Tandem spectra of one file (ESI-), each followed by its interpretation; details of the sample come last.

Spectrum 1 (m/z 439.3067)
MZ:59.014; rel:1000; id:C2H3O2-
-> Best ion formula, uncertain: C25H43O6-. Energy setting: 27.5.

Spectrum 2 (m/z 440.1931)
MZ:59.014; rel:310; id:C2H3O2-
MZ:71.014; rel:151; id:C3H3O2-
MZ:89.024; rel:125; id:C3H5O3-
MZ:101.024; rel:98; id:C4H5O3-
MZ:114.092; rel:224; id:C6H12NO-
MZ:115.076; rel:444; id:C6H11O2-
MZ:119.050; rel:390; id:C8H7O-
MZ:162.055; rel:101; id:C9H8NO2-
MZ:260.130; rel:127; id:C15H18NO3- loss of C6H12O6
MZ:440.193; rel:1000; id:C21H30NO9- precursor
-> Best ion formula, uncertain: C21H30NO9-. Energy setting: 27.5.

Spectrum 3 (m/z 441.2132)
MZ:59.014; rel:725; id:C2H3O2-
MZ:71.014; rel:22
MZ:85.029; rel:21
MZ:160.089; rel:40
MZ:161.046; rel:43; id:C6H9O5-
MZ:177.128; rel:55; id:C12H17O-
MZ:189.129; rel:198; id:C13H17O-
MZ:201.128; rel:77; id:C14H17O-
MZ:219.139; rel:1000; id:C14H19O2-
MZ:233.118; rel:47; id:C14H17O3-
-> Best ion formula, uncertain: C22H33O9-. Energy setting: 27.5.

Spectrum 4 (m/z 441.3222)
MZ:59.014; rel:1000; id:C2H3O2-
-> Best ion formula, uncertain: C25H45O6-. Energy setting: 27.5.
Structure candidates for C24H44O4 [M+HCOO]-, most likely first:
- butyl (Z,12R)-12-acetyloxyoctadec-9-enoate, CCCCCCC(CC=CCCCCCCCC(=O)OCCCC)OC(C)=O, p=20%
- other, p=80%

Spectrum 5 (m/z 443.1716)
MZ:327.160; rel:28
MZ:329.176; rel:737; id:C20H25O4- loss of C4H2O4
MZ:355.192; rel:1000; id:C22H27O4- loss of C2O4
MZ:399.181; rel:157; id:C23H27O6- loss of CO2
MZ:443.172; rel:392; id:C24H27O8- precursor
-> Likely formula C24H28O8 ([M-H]-, ion C24H27O8-). Energy setting: 27.5.

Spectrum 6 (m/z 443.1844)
MZ:59.014; rel:544; id:C2H3O2-
MZ:71.014; rel:71; id:C3H3O2-
MZ:89.024; rel:54; id:C3H5O3-
MZ:443.184; rel:1000; id:C22H32ClO7- precursor
-> Best ion formula, uncertain: C22H32ClO7-. Energy setting: 27.5.
Structure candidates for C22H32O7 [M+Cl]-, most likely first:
- CC(=O)OC1CCC2(C)C(CC=C3C(=O)OCC3O)C3(CCC2C1(C)CO)CO3, p=28%
- other, p=72%

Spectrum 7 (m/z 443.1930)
MZ:59.014; rel:43; id:C2H3O2-
MZ:71.014; rel:29
MZ:123.045; rel:35
MZ:149.061; rel:33
MZ:153.055; rel:41; id:C8H9O3-
MZ:181.087; rel:1000; id:C10H13O3-
MZ:325.130; rel:53; id:C16H21O7- loss of C5H10O3
MZ:343.140; rel:146; id:C16H23O8- loss of C5H8O2
MZ:385.151; rel:107; id:C18H25O9- loss of C3H6O
MZ:443.195; rel:63; id:C21H31O10- precursor
-> Best ion formula, uncertain: C21H31O10-. Energy setting: 27.5.

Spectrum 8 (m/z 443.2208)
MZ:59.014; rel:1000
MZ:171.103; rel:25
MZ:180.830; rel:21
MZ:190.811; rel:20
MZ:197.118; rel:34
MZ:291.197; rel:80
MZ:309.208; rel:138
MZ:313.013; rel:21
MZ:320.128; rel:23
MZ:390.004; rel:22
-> Formula candidates: C22H36O7P-, score 0.82. If right, neutral C22H37O7P, [M-H]-. If C22H36O7P-: assigned ions: 309.208 C18H29O4-, 291.197 C18H27O3-, 59.014 C2H3O2-. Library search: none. Energy setting: 27.5.

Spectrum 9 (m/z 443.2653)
MZ:59.014; rel:1000; id:C2H3O2-
MZ:59.746; rel:40
MZ:70.228; rel:40
MZ:92.195; rel:53
MZ:131.756; rel:52
MZ:160.293; rel:45
MZ:221.373; rel:42
MZ:232.344; rel:43
MZ:297.946; rel:47
MZ:308.903; rel:55
-> Best ion formula, uncertain: C23H39O8-. Energy setting: 27.5.

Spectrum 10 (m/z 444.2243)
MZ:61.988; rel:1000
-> Formula candidates: C21H34NO9-, score 0.67. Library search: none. Energy setting: 27.5.

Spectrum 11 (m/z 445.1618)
MZ:59.014; rel:407; id:C2H3O2-
MZ:115.004; rel:1000; id:C4H3O4-
MZ:174.055; rel:411; id:C10H8NO2-
MZ:175.025; rel:756; id:C6H7O6-
MZ:175.064; rel:171; id:C10H9NO2-•
MZ:176.072; rel:417; id:C10H10NO2-
MZ:217.074; rel:177; id:C12H11NO3-•
MZ:269.129; rel:683; id:C16H17N2O2- loss of C6H8O6
MZ:327.135; rel:283; id:C18H19N2O4- loss of C4H6O4
MZ:385.140; rel:648; id:C20H21N2O6- loss of C2H4O2
-> Best ion formula, uncertain: C22H25N2O8-. Energy setting: 27.5.

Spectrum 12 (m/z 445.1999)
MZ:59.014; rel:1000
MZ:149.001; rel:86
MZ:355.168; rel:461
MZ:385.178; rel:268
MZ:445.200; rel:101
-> Mass differences fit C2H4O2 to 385.178. Formula candidates: C21H34O8P-, score 0.86. If right, neutral C21H35O8P, [M-H]-. If C21H34O8P-: assigned ions: 385.178 C19H30O6P-, 355.168 C18H28O5P-, 149.001 C4H6O4P-, 59.014 C2H3O2-. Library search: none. Energy setting: 27.5.

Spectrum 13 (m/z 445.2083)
MZ:59.014; rel:203; id:C2H3O2-
MZ:71.014; rel:395; id:C3H3O2-
MZ:73.029; rel:195; id:C3H5O2-
MZ:85.030; rel:161; id:C4H5O2-
MZ:89.024; rel:207; id:C3H5O3-
MZ:99.009; rel:126; id:C4H3O3-
MZ:101.024; rel:341; id:C4H5O3-
MZ:113.024; rel:184; id:C5H5O3-
MZ:313.166; rel:136; id:C16H25O6- loss of C5H8O4
MZ:445.208; rel:1000; id:C21H33O10- precursor
-> [M-H]- of C21H34O10; a weak lead is CC1(C)C2C=C(COC3OC(COC4OCC(O)(CO)C4O)C(O)C(O)C3O)CC1C2 or something close to it. Class: Prenol lipids. Energy setting: 27.5.
Structure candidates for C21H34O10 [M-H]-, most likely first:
- CC1(C)C2C=C(COC3OC(COC4OCC(O)(CO)C4O)C(O)C(O)C3O)CC1C2, p=9%
- CC1(C)C2CC=C(COC3OC(COC4OCC(O)(CO)C4O)C(O)C(O)C3O)C1C2, p=9%
- C=C1C(OC2OC(COC3OCC(O)(CO)C3O)C(O)C(O)C2O)CC2CC1C2(C)C, p=5%
- CC1(C)C2CC=C(COC3OC(COC4OC(CO)C(O)C4O)C(O)C(O)C3O)C1C2, p=3%
- other, p=74%

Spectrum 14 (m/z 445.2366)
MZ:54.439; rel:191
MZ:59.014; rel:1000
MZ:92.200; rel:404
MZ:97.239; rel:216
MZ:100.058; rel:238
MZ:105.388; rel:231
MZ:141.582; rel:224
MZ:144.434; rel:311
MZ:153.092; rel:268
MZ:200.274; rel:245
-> Best ion formula, uncertain: C23H38ClO6-. Some main peaks are unassigned, so the spectrum may be mixed. Energy setting: 27.5.

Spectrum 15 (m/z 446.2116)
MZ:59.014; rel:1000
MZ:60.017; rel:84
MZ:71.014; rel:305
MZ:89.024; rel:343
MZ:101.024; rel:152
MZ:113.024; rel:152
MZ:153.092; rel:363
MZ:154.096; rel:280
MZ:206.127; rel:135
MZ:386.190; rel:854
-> Mass differences fit C2H4O2 to 386.190. Formula candidates: C23H32N3O4S-, score 0.69. If right, neutral C23H33N3O4S, [M-H]-. If C23H32N3O4S-: fragments: 386.190 C21H28N3O2S-, 153.092 C9H13O2-, 113.024 C5H5O3-, 101.024 C4H5O3-, 89.024 C3H5O3-, 71.014 C3H3O2-, 59.014 C2H3O2-. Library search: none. Energy setting: 27.5.

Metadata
Study organism: Taxus wallichiana var. chinensis
Instrument: Q Exactive
Data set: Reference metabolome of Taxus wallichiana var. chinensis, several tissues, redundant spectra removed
